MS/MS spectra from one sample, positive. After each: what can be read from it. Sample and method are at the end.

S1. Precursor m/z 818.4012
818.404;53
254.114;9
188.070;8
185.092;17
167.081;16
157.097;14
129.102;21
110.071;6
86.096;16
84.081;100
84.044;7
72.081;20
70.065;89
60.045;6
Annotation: Low-mass fragments fit 167.081 C8H11N2O2+, 157.097 C7H13N2O2+, 129.102 C6H13N2O+, 110.071 C5H8N3+, 86.096 C5H12N+, 84.081 C5H10N+, 84.044 C4H6NO+, 72.081 C4H10N+, 70.065 C4H8N+, 60.045 C2H6NO+. Possible markers: 86.096 (leucine or isoleucine immonium), 84.081 (lysine or pipecolate immonium), 70.065 (proline immonium). Formula: undetermined. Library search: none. Retention time: 3.8 min.

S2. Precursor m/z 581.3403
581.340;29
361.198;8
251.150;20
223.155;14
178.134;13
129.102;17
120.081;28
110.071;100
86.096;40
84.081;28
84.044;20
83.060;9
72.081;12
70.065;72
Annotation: Ion C26H45N8O7+, likely [M+H]+ of C26H44N8O7; structure open. Likely class: Polypeptides. Retention time: 3.6 min.
Candidates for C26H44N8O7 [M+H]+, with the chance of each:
0.08 CC(C)CC(NC(=O)C(N)Cc1cnc[nH]1)C(=O)NC(CCC(N)=O)C(=O)NC(CC(C)C)C(=O)NC(C)C(=O)O (in silico)
0.04 CC(C)CC(N)C(=O)NC(Cc1cnc[nH]1)C(=O)NC(CCC(N)=O)C(=O)NC(CC(C)C)C(=O)NC(C)C(=O)O (in silico)
0.88 none of these
Fragment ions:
70.065 C4H8N+
72.081 C4H10N+
83.060 C4H7N2+
84.044 C4H6NO+
84.081 C5H10N+
86.096 C5H12N+
110.071 C5H8N3+
120.081 C8H10N+
129.102 C6H13N2O+
178.134 C10H16N3+
223.155 C11H19N4O+
251.150 C12H19N4O2+
361.198 C17H25N6O3+
581.340 C26H45N8O7+ (precursor)

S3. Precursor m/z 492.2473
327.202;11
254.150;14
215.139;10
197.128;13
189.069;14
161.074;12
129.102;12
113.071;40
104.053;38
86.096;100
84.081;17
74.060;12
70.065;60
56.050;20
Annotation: Tentative composition C20H38N5O7S+. Retention time: 3.5 min.
Fragment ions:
56.050 C3H6N+
70.065 C4H8N+
74.060 C3H8NO+
84.081 C5H10N+
86.096 C5H12N+
104.053 C4H10NS+
113.071 C5H9N2O+
129.102 C6H13N2O+
161.074 C6H13N2OS+
197.128 C10H17N2O2+
215.139 C10H19N2O3+
254.150 C12H20N3O3+
327.202 C15H27N4O4+

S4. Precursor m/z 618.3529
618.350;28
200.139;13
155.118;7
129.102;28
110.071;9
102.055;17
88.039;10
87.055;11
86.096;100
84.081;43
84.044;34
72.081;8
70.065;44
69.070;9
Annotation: Low-mass fragments fit 155.118 C8H15N2O+, 129.102 C6H13N2O+, 110.071 C5H8N3+, 102.055 C4H8NO2+, 88.039 C3H6NO2+, 87.055 C3H7N2O+, 86.096 C5H12N+, 84.081 C5H10N+, 84.044 C4H6NO+, 72.081 C4H10N+, 70.065 C4H8N+, 69.070 C5H9+. Possible markers: 86.096 (leucine or isoleucine immonium), 84.081 (lysine or pipecolate immonium), 84.044 (glutamate or glutamine fragment). Tentative formulas, best first: C36H48N3O6+ (94% of fragment height). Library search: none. Retention time: 3.9 min.

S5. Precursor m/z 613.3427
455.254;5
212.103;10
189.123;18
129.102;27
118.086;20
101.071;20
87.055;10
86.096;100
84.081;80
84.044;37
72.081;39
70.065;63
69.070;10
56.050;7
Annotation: Low-mass fragments fit 129.102 C6H13N2O+, 118.086 C5H12NO2+, 101.071 C4H9N2O+, 87.055 C3H7N2O+, 86.096 C5H12N+, 84.081 C5H10N+, 84.044 C4H6NO+, 72.081 C4H10N+, 70.065 C4H8N+, 69.070 C5H9+, 56.050 C3H6N+. Possible markers: 86.096 (leucine or isoleucine immonium), 84.081 (lysine or pipecolate immonium), 84.044 (glutamate or glutamine fragment). Formula: undetermined. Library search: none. Retention time: 4.0 min.

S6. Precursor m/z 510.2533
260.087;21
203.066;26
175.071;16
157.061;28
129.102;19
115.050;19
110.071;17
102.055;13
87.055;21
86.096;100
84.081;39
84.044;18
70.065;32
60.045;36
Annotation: Low-mass fragments fit 157.061 C6H9N2O3+, 129.102 C6H13N2O+, 115.050 C4H7N2O2+, 110.071 C5H8N3+, 102.055 C4H8NO2+, 87.055 C3H7N2O+, 86.096 C5H12N+, 84.081 C5H10N+, 84.044 C4H6NO+, 70.065 C4H8N+, 60.045 C2H6NO+. Possible markers: 110.071 (histidine immonium), 86.096 (leucine or isoleucine immonium), 84.081 (lysine or pipecolate immonium). Formula: undetermined. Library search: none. Retention time: 3.5 min.

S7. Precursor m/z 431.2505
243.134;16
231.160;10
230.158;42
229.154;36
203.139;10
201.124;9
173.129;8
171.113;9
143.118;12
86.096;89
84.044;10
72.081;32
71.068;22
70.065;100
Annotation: Ion C19H35N4O7+, likely [M+H]+ of C19H34N4O7; structure open. Retention time: 3.9 min.
Fragment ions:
70.065 C4H8N+
72.081 C4H10N+
84.044 C4H6NO+
86.096 C5H12N+
143.118 C7H15N2O+
171.113 C8H15N2O2+
173.129 C8H17N2O2+
201.124 C9H17N2O3+
203.139 C9H19N2O3+
229.154 C11H21N2O3+
243.134 C11H19N2O4+

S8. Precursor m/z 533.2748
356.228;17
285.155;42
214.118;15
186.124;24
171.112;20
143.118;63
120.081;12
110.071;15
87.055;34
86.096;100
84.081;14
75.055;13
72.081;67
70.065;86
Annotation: Ion C22H41N6O7S+, likely [M+H]+ of C22H40N6O7S; structure open. A better scan would help confirm this. Retention time: 4.0 min.
Candidates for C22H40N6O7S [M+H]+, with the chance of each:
0.13 CCC(C)C(NC(=O)C(CC(N)=O)NC(=O)C(CCSC)NC(=O)CN)C(=O)NC(C(=O)O)C(C)C (in silico)
0.87 none of these
Fragment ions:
70.065 C4H8N+
72.081 C4H10N+
75.055 C2H7N2O+
84.081 C5H10N+
86.096 C5H12N+
87.055 C3H7N2O+
110.071 C5H8N3+
120.081 C8H10N+
143.118 C7H15N2O+
171.112 C8H15N2O2+
186.124 C8H16N3O2+
214.118 C9H16N3O3+
285.155 C12H21N4O4+
356.228 C16H30N5O4+

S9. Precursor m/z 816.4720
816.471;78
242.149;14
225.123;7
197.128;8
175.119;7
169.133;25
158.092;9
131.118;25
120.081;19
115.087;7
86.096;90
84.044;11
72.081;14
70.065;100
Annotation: Tentative composition C38H62N11O9+. Likely class: Polypeptides. Retention time: 4.0 min.
Fragment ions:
70.065 C4H8N+
72.081 C4H10N+
84.044 C4H6NO+
86.096 C5H12N+
115.087 C5H11N2O+
120.081 C8H10N+
131.118 C6H15N2O+
158.092 C6H12N3O2+
169.133 C9H17N2O+
175.119 C6H15N4O2+
197.128 C10H17N2O2+
225.123 C11H17N2O3+
242.149 C11H20N3O3+
816.471 C38H62N11O9+ (precursor)

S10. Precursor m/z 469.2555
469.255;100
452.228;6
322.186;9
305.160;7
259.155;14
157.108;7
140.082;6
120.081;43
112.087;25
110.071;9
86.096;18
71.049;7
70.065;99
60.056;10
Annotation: [M+H]+ of C24H32N6O4; a weak lead is Arg-Phe-Phe, NC(N)=NCCCC(N)C(=O)NC(Cc1ccccc1)C(=O)NC(Cc1ccccc1)C(=O)O or something close to it. Likely class: Polypeptides. Retention time: 3.9 min.
Candidates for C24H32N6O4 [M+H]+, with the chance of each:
0.69 Arg-Phe-Phe, NC(N)=NCCCC(N)C(=O)NC(Cc1ccccc1)C(=O)NC(Cc1ccccc1)C(=O)O
0.31 none of these
Fragment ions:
70.065 C4H8N+
71.049 C4H7O+
86.096 C5H12N+
110.071 C5H8N3+
112.087 C5H10N3+
120.081 C8H10N+
140.082 C6H10N3O+
157.108 C6H13N4O+
259.155 C14H19N4O+
305.160 C15H21N4O3+
322.186 C15H24N5O3+
452.228 C24H30N5O4+ loss of NH3
469.255 C24H33N6O4+ (precursor)

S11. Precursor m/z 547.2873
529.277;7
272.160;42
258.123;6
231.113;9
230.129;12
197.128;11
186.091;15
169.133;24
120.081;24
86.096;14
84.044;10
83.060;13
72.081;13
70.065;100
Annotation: Ion C26H39N6O7+, likely [M+H]+ of C26H38N6O7; structure open. Retention time: 4.0 min.
Candidates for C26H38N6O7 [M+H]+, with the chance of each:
0.22 CC(C)C(NC(=O)C1CCCN1C(=O)C(Cc1ccccc1)NC(=O)C(N)CCC(N)=O)C(=O)NCC(=O)O (in silico)
0.78 none of these
Fragment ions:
70.065 C4H8N+
72.081 C4H10N+
83.060 C4H7N2+
84.044 C4H6NO+
86.096 C5H12N+
120.081 C8H10N+
169.133 C9H17N2O+
186.091 C12H12NO+
197.128 C10H17N2O2+
230.129 C13H16N3O+
231.113 C13H15N2O2+
258.123 C14H16N3O2+
272.160 C12H22N3O4+
529.277 C26H37N6O6+ loss of H2O

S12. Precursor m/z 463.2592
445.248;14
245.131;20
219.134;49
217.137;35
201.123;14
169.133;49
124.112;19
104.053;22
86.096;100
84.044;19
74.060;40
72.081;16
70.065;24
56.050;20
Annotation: Ion C20H39N4O6S+, likely [M+H]+ of C20H38N4O6S; structure open. Likely class: Carboxylic acids and derivatives. Retention time: 4.0 min.
Candidates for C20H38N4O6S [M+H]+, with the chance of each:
0.09 CCC(C)C(N)C(=O)NC(CCSC)C(=O)NC(C(=O)NC(C(=O)O)C(C)C)C(C)O (in silico)
0.03 CSCCC(NC(=O)C(N)CC(C)C)C(=O)NC(C(=O)NC(C(=O)O)C(C)C)C(C)O (in silico)
0.88 none of these
Fragment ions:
56.050 C3H6N+
70.065 C4H8N+
72.081 C4H10N+
74.060 C3H8NO+
84.044 C4H6NO+
86.096 C5H12N+
104.053 C4H10NS+
124.112 C8H14N+
169.133 C9H17N2O+
201.123 C9H17N2O3+
217.137 C10H21N2OS+
219.134 C9H19N2O4+
245.131 C11H21N2O2S+
445.248 C20H37N4O5S+ loss of H2O

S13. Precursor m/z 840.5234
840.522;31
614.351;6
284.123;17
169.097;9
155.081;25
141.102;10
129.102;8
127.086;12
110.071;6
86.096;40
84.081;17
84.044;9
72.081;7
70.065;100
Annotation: Low-mass fragments fit 169.097 C8H13N2O2+, 155.081 C7H11N2O2+, 141.102 C7H13N2O+, 129.102 C6H13N2O+, 127.086 C6H11N2O+, 110.071 C5H8N3+, 86.096 C5H12N+, 84.081 C5H10N+, 84.044 C4H6NO+, 72.081 C4H10N+, 70.065 C4H8N+. Possible markers: 86.096 (leucine or isoleucine immonium), 84.081 (lysine or pipecolate immonium), 70.065 (proline immonium). Formula: undetermined. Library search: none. Retention time: 3.9 min.

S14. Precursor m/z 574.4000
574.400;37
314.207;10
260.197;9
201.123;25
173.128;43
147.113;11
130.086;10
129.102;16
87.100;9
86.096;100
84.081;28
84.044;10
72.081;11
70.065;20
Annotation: Ion C27H53N6O7+, likely [M+H]+ of C27H52N6O7; structure open. The selected precursor is its M+1 isotope peak. Retention time: 3.9 min.

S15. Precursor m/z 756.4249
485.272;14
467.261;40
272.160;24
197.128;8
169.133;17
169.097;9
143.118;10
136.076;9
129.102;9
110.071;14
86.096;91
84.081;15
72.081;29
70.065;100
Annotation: Low-mass fragments fit 169.133 C9H17N2O+, 169.097 C8H13N2O2+, 143.118 C7H15N2O+, 136.076 C8H10NO+, 129.102 C6H13N2O+, 110.071 C5H8N3+, 86.096 C5H12N+, 84.081 C5H10N+, 72.081 C4H10N+, 70.065 C4H8N+. Possible markers: 86.096 (leucine or isoleucine immonium), 84.081 (lysine or pipecolate immonium), 70.065 (proline immonium). Formula: undetermined. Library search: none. Retention time: 4.0 min.

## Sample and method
Source: Mus musculus
Acquired on: Q Exactive
Extract: 70% methanol
Material: jejunum
Genotype: Baat knockout
Data set: BAAT knockout mouse metabolome
